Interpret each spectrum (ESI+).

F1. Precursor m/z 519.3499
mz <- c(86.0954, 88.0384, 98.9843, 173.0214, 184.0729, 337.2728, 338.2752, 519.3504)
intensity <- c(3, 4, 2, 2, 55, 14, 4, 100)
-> Fragments with one fitting formula: 88.0384 C3H6NO2+, 86.0954 C5H12N+. Elutes at 399 s.

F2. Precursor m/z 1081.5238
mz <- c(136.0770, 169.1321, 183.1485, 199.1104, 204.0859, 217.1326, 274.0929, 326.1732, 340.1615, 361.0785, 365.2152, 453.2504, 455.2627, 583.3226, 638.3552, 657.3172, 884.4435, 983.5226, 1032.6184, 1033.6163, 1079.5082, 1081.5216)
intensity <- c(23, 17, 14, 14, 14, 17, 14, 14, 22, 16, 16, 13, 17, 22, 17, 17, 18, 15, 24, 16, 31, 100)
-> Unassigned. Elutes at 316 s.

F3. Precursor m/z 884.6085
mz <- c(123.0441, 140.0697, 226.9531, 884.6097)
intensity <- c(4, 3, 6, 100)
assignment <- c("C7H7O2+", "C7H10NO2+", "C3HNO11+•", "C46H87NNaO13+ (precursor)")
-> A weak lead: Hex2Cer 34:1;O2, C46H87NO13, [M+Na]+. This ion alone may not settle the call. (p = 0.67). Elutes at 597 s.

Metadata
Source given for the study: food metagenome
Mass spectrometer: maXis
Run details: method: C18 RP-UHPLC maXis positive; extract: methanol; material: ready-to-use supplementary food
Data set: Peanut powders and RUSF
Accession: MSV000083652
